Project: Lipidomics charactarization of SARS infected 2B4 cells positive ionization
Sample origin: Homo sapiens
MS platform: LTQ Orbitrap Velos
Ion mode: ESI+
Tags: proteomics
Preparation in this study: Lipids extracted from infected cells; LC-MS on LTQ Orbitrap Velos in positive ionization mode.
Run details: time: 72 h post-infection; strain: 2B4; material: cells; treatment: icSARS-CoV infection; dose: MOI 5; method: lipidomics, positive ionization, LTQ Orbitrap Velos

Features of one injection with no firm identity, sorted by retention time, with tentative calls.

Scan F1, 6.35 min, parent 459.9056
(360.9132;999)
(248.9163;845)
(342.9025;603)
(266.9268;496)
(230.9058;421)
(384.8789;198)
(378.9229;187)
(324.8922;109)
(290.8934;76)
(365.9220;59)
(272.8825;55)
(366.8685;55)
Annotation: Reads as inorganic or metal-containing ion.

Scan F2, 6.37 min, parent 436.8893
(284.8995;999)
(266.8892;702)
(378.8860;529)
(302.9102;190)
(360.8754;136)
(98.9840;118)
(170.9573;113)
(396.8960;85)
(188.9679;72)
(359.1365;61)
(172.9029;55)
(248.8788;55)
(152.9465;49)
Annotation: Reads as inorganic or metal-containing ion.

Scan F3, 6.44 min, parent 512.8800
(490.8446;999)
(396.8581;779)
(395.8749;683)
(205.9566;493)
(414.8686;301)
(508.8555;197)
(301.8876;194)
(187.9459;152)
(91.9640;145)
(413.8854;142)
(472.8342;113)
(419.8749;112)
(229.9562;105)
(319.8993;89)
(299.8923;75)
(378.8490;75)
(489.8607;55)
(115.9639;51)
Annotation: Reads as inorganic or metal-containing ion.

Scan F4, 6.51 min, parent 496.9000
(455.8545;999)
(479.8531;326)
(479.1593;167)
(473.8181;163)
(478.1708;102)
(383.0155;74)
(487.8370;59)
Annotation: Reads as inorganic or metal-containing ion. This scan alone may not settle the call.

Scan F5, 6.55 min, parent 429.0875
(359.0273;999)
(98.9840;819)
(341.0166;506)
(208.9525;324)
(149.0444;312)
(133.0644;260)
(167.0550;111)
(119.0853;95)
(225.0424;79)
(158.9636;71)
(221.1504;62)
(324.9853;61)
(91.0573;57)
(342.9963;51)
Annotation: Reads as siloxane background ion.

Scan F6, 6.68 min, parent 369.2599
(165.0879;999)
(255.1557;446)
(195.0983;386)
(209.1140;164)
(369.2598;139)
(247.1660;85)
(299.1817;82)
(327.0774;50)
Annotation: Ranked ion formulas (unconfirmed): C19H38NaO5+ (score 0.14, explains 85%). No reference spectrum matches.

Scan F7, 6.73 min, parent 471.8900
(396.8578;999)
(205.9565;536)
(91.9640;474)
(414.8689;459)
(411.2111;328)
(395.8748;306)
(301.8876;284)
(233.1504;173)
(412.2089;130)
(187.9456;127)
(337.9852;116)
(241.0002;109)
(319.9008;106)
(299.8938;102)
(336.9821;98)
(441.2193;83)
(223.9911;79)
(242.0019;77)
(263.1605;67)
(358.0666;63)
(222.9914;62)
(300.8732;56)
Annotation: Reads as inorganic or metal-containing ion.

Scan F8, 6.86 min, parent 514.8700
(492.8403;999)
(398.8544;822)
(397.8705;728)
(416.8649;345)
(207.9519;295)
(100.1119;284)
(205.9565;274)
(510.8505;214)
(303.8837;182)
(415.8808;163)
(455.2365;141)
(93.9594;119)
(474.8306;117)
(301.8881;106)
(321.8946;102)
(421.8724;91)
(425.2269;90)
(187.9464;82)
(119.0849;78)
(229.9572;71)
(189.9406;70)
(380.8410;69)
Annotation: Reads as inorganic or metal-containing ion.
